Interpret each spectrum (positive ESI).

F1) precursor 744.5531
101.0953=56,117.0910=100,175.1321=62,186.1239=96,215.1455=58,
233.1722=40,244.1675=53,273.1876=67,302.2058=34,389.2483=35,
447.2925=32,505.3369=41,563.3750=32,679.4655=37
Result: Fragments with one fitting formula: 117.0910 C6H13O2+. Retention time: 505 s.

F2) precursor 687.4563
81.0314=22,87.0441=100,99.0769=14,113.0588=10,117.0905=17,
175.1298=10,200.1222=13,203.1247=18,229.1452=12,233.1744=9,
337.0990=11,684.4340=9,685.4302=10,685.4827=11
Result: Fragments with one fitting formula: 117.0905 C6H13O2+, 87.0441 C4H7O2+. Retention time: 507 s.

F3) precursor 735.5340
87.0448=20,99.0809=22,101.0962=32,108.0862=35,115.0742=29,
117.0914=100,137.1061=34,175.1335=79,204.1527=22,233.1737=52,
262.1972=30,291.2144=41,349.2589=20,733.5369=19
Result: Fragments with one fitting formula: 117.0914 C6H13O2+, 101.0962 C6H13O+, 99.0809 C6H11O+. Retention time: 504 s.

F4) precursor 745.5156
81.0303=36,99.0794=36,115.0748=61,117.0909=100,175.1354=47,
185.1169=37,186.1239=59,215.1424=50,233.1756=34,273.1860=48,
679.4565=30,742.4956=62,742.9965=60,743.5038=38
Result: Fragments with one fitting formula: 117.0909 C6H13O2+, 115.0748 C6H11O2+. Retention time: 509 s.

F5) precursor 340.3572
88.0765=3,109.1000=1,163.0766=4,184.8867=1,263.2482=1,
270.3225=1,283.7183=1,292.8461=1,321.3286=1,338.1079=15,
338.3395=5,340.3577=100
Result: The ion is C22H46NO+. This scan alone may not settle the call. Retention time: 513 s.

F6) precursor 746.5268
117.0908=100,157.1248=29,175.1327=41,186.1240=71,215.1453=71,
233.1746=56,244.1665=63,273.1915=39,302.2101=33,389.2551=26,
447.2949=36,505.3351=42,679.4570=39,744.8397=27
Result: Fragments with one fitting formula: 117.0908 C6H13O2+. Retention time: 504 s.

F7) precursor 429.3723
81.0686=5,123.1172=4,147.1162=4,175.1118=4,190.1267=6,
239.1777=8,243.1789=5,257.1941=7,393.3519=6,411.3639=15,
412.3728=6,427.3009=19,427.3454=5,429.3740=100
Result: Best ion formula, uncertain: C29H49O2+. Retention time: 509 s.

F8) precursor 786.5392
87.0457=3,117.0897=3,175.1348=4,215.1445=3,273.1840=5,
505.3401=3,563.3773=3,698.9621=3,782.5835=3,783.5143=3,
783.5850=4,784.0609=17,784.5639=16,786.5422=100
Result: Best ion formula, uncertain: C46H77NO7P+. This scan alone may not settle the call. Retention time: 510 s.

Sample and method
Sample origin: Homo sapiens
MS platform: maXis
Material: feces
Study: Danone fermentation study
